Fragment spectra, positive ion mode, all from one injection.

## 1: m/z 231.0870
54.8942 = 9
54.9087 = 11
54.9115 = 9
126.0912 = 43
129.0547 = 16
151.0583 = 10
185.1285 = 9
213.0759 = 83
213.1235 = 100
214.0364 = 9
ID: Tentative composition C10H15O6+. Possibly formed in the source. Much of the strong signal is not assigned to this ion. Retention time: 2.2 min.

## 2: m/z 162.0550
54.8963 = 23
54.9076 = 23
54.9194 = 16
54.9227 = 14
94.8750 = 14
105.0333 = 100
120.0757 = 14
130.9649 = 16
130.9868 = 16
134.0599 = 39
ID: Likely formula C9H7NO2 ([M+H]+, ion C9H8NO2+). Much of the strong signal is not assigned to this ion. Retention time: 3.4 min.

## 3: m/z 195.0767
54.8941 = 3
54.9079 = 4
54.9195 = 4
54.9313 = 4
120.0443 = 20 "C7H6NO+ (loss of C2H5NO2)"
121.0283 = 100 "C7H5O2+ (loss of C2H6N2O)"
121.0476 = 64
131.0200 = 2
139.0585 = 5
178.0501 = 3
ID: Tentative composition C9H11N2O3+. The call may need more than this one scan. Retention time: 3.5 min.
Possible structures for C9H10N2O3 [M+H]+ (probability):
  46% 4-Aminohippuric acid, Nc1ccc(C(=O)NCC(=O)O)cc1
  54% none of these

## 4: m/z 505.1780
197.0671 = 44
200.2187 = 6
270.1688 = 9
273.0969 = 32 "C12H17O7+"
291.1077 = 100 "C12H19O8+"
340.8587 = 22
343.1083 = 8
352.8720 = 8
467.0084 = 11
474.9057 = 6
ID: Tentative composition C18H33O16+. This scan alone may not settle the call. Retention time: 3.6 min.

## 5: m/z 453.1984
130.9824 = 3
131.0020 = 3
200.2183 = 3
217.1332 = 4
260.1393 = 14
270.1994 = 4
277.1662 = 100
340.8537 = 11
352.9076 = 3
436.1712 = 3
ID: Mass differences fit C6H8O6 to 277.1662. Tentative formulas, best first: C21H33N4O3S2+, score 0.19. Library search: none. Retention time: 3.6 min.

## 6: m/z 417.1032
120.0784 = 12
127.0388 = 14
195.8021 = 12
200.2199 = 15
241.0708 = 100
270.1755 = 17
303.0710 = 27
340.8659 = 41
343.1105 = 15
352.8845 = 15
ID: Mass differences fit C6H8O6 to 241.0708. Formula: undetermined. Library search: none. Retention time: 3.6 min.

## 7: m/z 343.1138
130.9775 = 4
132.0442 = 5 "C8H6NO+"
150.0550 = 49 "C8H8NO2+"
182.0816 = 4
190.9925 = 15 "C4H3N2O7+"
195.8098 = 4
261.1223 = 5
308.0778 = 5
326.0873 = 100 "C14H16NO8+ (loss of NH3)"
340.9187 = 11
ID: Likely formula C14H15NO8 ([M+NH4]+, ion C14H19N2O8+). This scan alone may not settle the call. Retention time: 3.7 min.
Possible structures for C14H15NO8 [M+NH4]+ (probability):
  33% Pancratistatin, O=C1NC2C(O)C(O)C(O)C(O)C2c2cc3c(c(O)c21)OCO3
  67% none of these

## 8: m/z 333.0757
93.9024 = 4
120.0774 = 4
130.9847 = 4
131.0318 = 5
169.0065 = 11 "C6H5N2O2S+"
195.7642 = 4
200.2166 = 6
201.0329 = 100 "C7H9N2O3S+"
270.1747 = 6
283.6853 = 9
ID: Tentative composition C12H17N2O7S+. This scan alone may not settle the call. Retention time: 3.9 min.
Possible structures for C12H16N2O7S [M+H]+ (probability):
  24% COC(=O)Cc1cn(C2OC(CO)C(O)C2O)c(=S)[nH]c1=O
  76% none of these

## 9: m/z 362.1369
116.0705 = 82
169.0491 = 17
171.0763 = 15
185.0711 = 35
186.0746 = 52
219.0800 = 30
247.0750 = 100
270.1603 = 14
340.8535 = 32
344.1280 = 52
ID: Formula: undetermined. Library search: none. Retention time: 4.0 min.

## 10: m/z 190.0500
54.8912 = 1
54.9033 = 1
54.9151 = 1
120.0838 = 1
144.0444 = 25 "C9H6NO+ (loss of CH2O2)"
162.0550 = 30 "C9H8NO2+ (loss of CO)"
172.0394 = 56 "C10H6NO2+ (loss of H2O)"
190.0501 = 100 "C10H8NO3+ precursor"
ID: [M+H]+ of C10H7NO3, probably Kynurenic acid, O=C(O)c1cc(=O)c2ccccc2[nH]1. Retention time: 4.3 min.
Possible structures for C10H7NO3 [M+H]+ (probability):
  75% Kynurenic acid, O=C(O)c1cc(=O)c2ccccc2[nH]1
  4% 8-hydroxy-2-quinolinecarboxylic acid, O=C(O)c1ccc2cccc(O)c2n1
  21% none of these

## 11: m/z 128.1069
54.8914 = 4
54.8964 = 4
54.9014 = 4
54.9032 = 5
54.9082 = 4
54.9152 = 4
57.0444 = 5
60.0442 = 5 "C2H6NO+ (loss of C5H8)"
72.0442 = 12 "C3H6NO+ (loss of C4H8)"
86.0963 = 100 "C5H12N+ (loss of C2H2O)"
ID: Likely formula C7H13NO ([M+H]+, ion C7H14NO+). Retention time: 4.3 min.
Possible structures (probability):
  9% N-(5-hydroxypentyl)acetamide, CC(=O)NCCCCCO as [M+H-H2O]+ (in silico)
  7% 1-acetylpiperidine, CC(=O)N1CCCCC1 as [M+H]+
  6% N-pent-4-enylacetamide, C=CCCCNC(C)=O as [M+H]+
  78% none of these

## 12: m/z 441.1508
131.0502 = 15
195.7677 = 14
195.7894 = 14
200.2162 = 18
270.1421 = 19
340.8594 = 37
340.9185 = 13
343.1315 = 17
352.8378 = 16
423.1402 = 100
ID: Mass differences fit H2O to 423.1402. Formula: undetermined. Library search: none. Retention time: 4.4 min.

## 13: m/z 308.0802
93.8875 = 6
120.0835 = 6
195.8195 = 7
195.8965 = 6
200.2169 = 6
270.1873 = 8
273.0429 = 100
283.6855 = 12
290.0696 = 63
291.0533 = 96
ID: Mass differences fit NH3 to 291.0533, H2O to 290.0696, H2O + NH3 to 273.0429. Tentative formulas, best first: C11H18NO7S+, score 0.43. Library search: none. Retention time: 4.6 min.

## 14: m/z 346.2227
121.1013 = 30 "C9H13+"
135.0443 = 14 "C8H7O2+"
149.0961 = 46 "C10H13O+"
153.0547 = 100 "C8H9O3+"
167.1068 = 44 "C10H15O2+"
200.2188 = 13
215.1027 = 18
283.6858 = 22
329.0873 = 16
340.9001 = 38
ID: Tentative composition C17H32NO6+. This scan alone may not settle the call. Retention time: 4.6 min.

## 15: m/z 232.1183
54.8947 = 4
54.9020 = 4
54.9067 = 3
54.9186 = 3
93.8885 = 3
130.0497 = 50 "C5H8NO3+"
148.0603 = 41 "C5H10NO4+ (loss of C5H8O)"
186.1121 = 8 "C9H16NO3+ (loss of CH2O2)"
200.2169 = 3
214.1074 = 100 "C10H16NO4+ (loss of H2O)"
ID: Likely formula C10H17NO5 ([M+H]+, ion C10H18NO5+). Retention time: 4.7 min.

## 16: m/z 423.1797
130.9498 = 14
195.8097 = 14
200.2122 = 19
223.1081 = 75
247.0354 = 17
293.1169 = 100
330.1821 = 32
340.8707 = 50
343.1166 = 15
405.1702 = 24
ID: Tentative composition C25H27O6+. Much of the strong signal is not assigned to this ion. Retention time: 4.9 min.

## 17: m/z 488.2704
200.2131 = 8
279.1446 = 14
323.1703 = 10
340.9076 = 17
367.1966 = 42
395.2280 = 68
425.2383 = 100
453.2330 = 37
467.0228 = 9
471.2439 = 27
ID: Mass differences fit NH3 to 471.2439, H2O + NH3 to 453.2330. Tentative formulas, best first: C20H42NO12+, score 0.67. The first would be C20H38O12 as [M+NH4]+. Assuming C20H42NO12+: fragment formulas: 471.2439 C20H39O12+, 453.2330 C20H37O11+, 425.2383 C19H37O10+, 395.2280 C18H35O9+, 367.1966 C16H31O9+, 323.1703 C14H27O8+. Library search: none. Retention time: 5.8 min.

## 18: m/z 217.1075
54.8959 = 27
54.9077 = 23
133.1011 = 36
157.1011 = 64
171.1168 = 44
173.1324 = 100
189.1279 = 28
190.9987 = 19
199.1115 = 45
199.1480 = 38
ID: Formula: undetermined. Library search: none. Retention time: 5.9 min.

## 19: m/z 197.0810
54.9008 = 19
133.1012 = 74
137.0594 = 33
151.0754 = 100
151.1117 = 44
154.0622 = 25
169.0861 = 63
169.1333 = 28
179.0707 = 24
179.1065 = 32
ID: Mass differences fit H2O to 179.0707, CO to 169.0861, CH2O2 to 151.0754, C2H4O2 to 137.0594. Tentative formulas, best first: C10H13O4+, score 0.92. The first would be C10H12O4 as [M+H]+. Assuming C10H13O4+: fragment formulas: 179.0707 C10H11O3+, 169.0861 C9H13O3+, 151.0754 C9H11O2+, 137.0594 C8H9O2+. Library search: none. Retention time: 5.9 min.

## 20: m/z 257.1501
129.0656 = 36 "C5H9N2O2+"
130.0497 = 52 "C5H8NO3+"
130.9084 = 9
130.9466 = 9
131.0260 = 10
200.2158 = 14
229.0860 = 17
239.1394 = 34 "C12H19N2O3+ (loss of H2O)"
239.1650 = 14
240.1232 = 100 "C12H18NO4+ (loss of NH3)"
ID: Likely formula C12H20N2O4 ([M+H]+, ion C12H21N2O4+). Class: Carboxylic acids and derivatives. Retention time: 6.1 min.

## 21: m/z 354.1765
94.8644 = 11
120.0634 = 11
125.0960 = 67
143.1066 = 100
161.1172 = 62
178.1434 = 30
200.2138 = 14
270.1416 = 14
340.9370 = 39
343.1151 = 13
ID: Mass differences fit C6H8O6 to 178.1434. Tentative formulas, best first: C14H28NO9+, score 0.12. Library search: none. Retention time: 6.2 min.

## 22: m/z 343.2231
94.0287 = 6 "C5H4NO+"
112.0393 = 13 "C5H6NO2+"
112.1121 = 6 "C7H14N+"
144.1019 = 16 "C7H14NO2+"
164.1067 = 6 "C10H14NO+"
182.1176 = 27 "C10H16NO2+"
200.1281 = 100 "C10H18NO3+"
214.0710 = 8 "C9H12NO5+"
284.1495 = 60 "C14H22NO5+ (loss of C3H9N)"
340.8980 = 15
ID: Likely formula C17H30N2O5 ([M+H]+, ion C17H31N2O5+). Retention time: 6.4 min.

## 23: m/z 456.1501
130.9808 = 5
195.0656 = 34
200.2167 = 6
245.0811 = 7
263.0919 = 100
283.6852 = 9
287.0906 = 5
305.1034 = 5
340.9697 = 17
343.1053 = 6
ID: Tentative composition C20H26NO11+. Retention time: 6.7 min.

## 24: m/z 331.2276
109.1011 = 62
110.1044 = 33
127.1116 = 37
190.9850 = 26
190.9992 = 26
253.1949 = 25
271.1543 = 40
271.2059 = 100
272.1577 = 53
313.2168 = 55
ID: Tentative composition C21H31O3+. Retention time: 6.7 min.

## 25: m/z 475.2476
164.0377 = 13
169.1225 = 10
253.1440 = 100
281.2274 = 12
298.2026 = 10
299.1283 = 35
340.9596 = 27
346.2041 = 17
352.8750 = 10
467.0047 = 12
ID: Mass differences fit C5H7NO3 to 346.2041. Formula: undetermined. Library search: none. Retention time: 6.8 min.

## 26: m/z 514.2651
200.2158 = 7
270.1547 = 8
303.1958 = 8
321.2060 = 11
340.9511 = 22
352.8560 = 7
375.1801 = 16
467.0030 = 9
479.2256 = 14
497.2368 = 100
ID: Mass differences fit NH3 to 497.2368. Tentative formulas, best first: C22H42N3NaO7P+, score 0.88. The first would be C22H42N3O7P as [M+Na]+. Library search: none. Retention time: 6.9 min.

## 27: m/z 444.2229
131.0233 = 9
145.1009 = 9 "C11H13+"
187.1483 = 100 "C14H19+"
200.2168 = 11
205.1591 = 9 "C14H21O+"
215.1426 = 11 "C15H19O+"
233.1538 = 33 "C15H21O2+"
250.1809 = 17
270.1542 = 8 "C10H24NO7+"
340.9240 = 23
ID: Likely formula C21H30O9 ([M+NH4]+, ion C21H34NO9+). Retention time: 7.2 min.

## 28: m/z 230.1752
54.8927 = 15
54.9012 = 18
86.0965 = 15 "C5H12N+"
130.1226 = 100 "C7H16NO+"
132.1018 = 15 "C6H14NO2+ (loss of C6H10O)"
156.1022 = 30 "C8H14NO2+ (loss of C4H10O)"
174.1126 = 60 "C8H16NO3+ (loss of C4H8)"
184.1698 = 16 "C11H22NO+ (loss of CH2O2)"
200.2131 = 18
212.1633 = 20 "C12H22NO2+ (loss of H2O)"
ID: Tentatively Icaridin, CCC(C)OC(=O)N1CCCCC1CCO or a related isomer (C12H23NO3, [M+H]+). Retention time: 7.6 min.
Possible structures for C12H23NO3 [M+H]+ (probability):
  39% Icaridin, CCC(C)OC(=O)N1CCCCC1CCO
  61% none of these

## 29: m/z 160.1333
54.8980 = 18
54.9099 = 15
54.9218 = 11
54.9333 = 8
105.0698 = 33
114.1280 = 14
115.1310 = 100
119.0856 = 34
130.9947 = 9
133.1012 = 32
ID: Tentative composition C8H18NO2+. Much of the strong signal is not assigned to this ion. Retention time: 7.8 min.

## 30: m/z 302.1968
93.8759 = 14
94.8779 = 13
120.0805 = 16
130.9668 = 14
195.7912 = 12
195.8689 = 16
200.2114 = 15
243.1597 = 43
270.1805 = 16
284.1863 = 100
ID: Mass differences fit H2O to 284.1863. Formula: undetermined. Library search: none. Retention time: 8.2 min.

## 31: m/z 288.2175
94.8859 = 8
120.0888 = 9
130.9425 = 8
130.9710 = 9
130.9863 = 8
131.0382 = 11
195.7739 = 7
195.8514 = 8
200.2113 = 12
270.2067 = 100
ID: Mass differences fit H2O to 270.2067. Tentative formulas, best first: C15H30NO4+, score 0.23. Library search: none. Retention time: 8.2 min.

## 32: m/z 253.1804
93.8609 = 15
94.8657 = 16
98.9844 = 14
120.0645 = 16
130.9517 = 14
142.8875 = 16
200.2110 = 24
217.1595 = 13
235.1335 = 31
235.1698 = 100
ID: Mass differences fit H2O to 235.1698, 2 H2O to 217.1595. Formula: undetermined. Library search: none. Retention time: 8.3 min.

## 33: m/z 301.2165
129.0658 = 17
130.0499 = 26
147.0763 = 7
173.1325 = 13 "C13H17+"
191.1046 = 5
193.1219 = 6 "C12H17O2+"
245.1540 = 6
255.2109 = 100 "C19H27+ (loss of CH2O2)"
283.2049 = 36 "C20H27O+ (loss of H2O)"
284.1870 = 30
ID: Tentative composition C20H29O2+. Retention time: 8.8 min.

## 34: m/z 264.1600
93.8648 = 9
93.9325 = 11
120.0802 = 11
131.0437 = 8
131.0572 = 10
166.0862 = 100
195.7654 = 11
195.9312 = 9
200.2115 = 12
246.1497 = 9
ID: Tentative formulas, best first: C15H22NO3+, score 0.30. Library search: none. Retention time: 9.0 min.

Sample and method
Species: Homo sapiens
Acquired on: LTQ Orbitrap
Run details: time: 60 min; method: positive ionization, DDA, LTQ Orbitrap; treatment: bilberry (Vaccinium myrtillus) supplement; material: urine
Study: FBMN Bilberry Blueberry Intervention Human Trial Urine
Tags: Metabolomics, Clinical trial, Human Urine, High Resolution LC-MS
